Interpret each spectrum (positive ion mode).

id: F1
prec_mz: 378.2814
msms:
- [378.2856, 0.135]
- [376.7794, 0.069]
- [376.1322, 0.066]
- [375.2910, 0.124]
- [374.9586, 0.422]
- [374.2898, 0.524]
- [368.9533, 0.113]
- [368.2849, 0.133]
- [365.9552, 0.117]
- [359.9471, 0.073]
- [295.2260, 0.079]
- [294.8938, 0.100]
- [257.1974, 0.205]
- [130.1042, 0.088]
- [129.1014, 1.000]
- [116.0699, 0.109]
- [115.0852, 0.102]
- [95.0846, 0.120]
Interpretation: Small ions: 116.0699 C5H10NO2+, 115.0852 C5H11N2O+. Retention 364 s.

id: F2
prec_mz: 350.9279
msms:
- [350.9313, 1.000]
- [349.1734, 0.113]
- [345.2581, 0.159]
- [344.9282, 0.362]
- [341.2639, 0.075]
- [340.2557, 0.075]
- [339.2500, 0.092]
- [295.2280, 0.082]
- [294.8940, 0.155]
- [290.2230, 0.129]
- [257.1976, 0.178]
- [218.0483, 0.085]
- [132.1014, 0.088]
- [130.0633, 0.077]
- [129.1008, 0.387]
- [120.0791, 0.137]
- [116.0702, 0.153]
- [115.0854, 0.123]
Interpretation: Small ions: 116.0702 C5H10NO2+, 115.0854 C5H11N2O+. Retention 362 s.

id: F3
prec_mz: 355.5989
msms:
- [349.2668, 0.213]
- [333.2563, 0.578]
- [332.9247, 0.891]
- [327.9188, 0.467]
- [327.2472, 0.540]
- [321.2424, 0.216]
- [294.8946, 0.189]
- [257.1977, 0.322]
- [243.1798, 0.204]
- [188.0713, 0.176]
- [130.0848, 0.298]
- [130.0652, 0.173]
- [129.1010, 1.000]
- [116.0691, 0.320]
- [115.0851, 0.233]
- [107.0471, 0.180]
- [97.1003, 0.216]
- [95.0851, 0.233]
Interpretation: Small ions: 116.0691 C5H10NO2+, 115.0851 C5H11N2O+, 97.1003 C7H13+. Retention 363 s.

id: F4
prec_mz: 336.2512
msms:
- [235.1082, 0.167]
- [229.1002, 0.154]
- [223.1076, 0.301]
- [199.1793, 0.148]
- [185.1657, 0.145]
- [178.1338, 0.148]
- [146.0599, 0.156, "C9H8NO+"]
- [144.0430, 0.180, "C9H6NO+"]
- [142.0854, 0.225, "C7H12NO2+"]
- [130.0645, 0.334, "C9H8N+"]
- [128.1058, 0.466, "C7H14NO+"]
- [120.0799, 0.400, "C8H10N+"]
- [116.0690, 0.190, "C5H10NO2+"]
- [114.0908, 0.746, "C6H12NO+"]
- [110.0711, 0.212]
- [110.0578, 0.156, "C6H8NO+"]
- [100.1104, 1.000, "C6H14N+"]
- [95.0581, 0.244]
Interpretation: [M+H]+ of C20H33NO3; best candidate, uncertain: Oxeladin, CCN(CC)CCOCCOC(=O)C(CC)(CC)c1ccccc1. Retention 330 s.
Ranked candidates for C20H33NO3 [M+H]+: Oxeladin, CCN(CC)CCOCCOC(=O)C(CC)(CC)c1ccccc1 0.58 | CCCCN(C)CC1C(=O)OC2C1CCC(C)=CCCC1(C)OC21 0.04 | other 0.38

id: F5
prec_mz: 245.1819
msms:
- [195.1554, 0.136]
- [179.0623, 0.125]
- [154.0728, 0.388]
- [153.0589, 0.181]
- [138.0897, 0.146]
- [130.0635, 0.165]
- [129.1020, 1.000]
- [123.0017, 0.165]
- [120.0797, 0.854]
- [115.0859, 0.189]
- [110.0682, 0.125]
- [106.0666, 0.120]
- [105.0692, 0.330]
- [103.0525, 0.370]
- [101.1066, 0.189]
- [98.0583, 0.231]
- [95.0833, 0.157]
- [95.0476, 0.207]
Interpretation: Ranked ion formulas (unconfirmed): C12H25N2O3+ (66% of fragment height). Retention 352 s.

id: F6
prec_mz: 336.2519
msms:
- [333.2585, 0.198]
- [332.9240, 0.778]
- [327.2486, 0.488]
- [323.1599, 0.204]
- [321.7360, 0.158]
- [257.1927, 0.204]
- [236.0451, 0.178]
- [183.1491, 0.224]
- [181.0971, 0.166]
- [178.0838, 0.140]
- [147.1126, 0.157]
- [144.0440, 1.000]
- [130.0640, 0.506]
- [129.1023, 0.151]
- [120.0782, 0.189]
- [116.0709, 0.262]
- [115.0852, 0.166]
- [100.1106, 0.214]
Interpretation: Ion formula probably C20H34NO3+. This scan alone may not settle the call. Much of the strong signal is not assigned to this ion. Retention 343 s.

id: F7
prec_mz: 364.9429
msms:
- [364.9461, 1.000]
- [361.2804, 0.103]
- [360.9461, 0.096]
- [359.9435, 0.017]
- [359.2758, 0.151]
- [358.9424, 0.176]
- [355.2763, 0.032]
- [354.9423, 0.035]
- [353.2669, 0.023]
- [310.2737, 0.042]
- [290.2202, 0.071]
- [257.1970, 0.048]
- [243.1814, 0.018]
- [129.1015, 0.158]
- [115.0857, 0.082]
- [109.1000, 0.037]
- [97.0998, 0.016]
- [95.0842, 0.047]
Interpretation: Small ions: 115.0857 C5H11N2O+, 97.0998 C7H13+. Retention 345 s.

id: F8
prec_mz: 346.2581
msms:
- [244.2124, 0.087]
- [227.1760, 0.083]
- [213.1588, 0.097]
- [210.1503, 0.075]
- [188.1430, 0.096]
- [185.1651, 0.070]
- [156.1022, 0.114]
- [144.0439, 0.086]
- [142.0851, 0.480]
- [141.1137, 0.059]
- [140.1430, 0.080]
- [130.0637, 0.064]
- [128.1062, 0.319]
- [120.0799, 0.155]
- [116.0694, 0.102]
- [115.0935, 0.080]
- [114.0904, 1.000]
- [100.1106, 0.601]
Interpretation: Ranked ion formulas (unconfirmed): C18H36NO5+ (76% of fragment height). Small ions: 140.1430 C9H18N+, 116.0694 C5H10NO2+, 100.1106 C6H14N+. Retention 338 s.

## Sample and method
Sample origin: Photorhabdus or Xenorhabdus
Mass spectrometer: impact
Preparation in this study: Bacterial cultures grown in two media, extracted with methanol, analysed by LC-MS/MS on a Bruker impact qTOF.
Method: Bruker impact qTOF LC-MS/MS
Extract: methanol
Material: bacterial culture extract
Title: PhotoXeno Thai screen
Tags: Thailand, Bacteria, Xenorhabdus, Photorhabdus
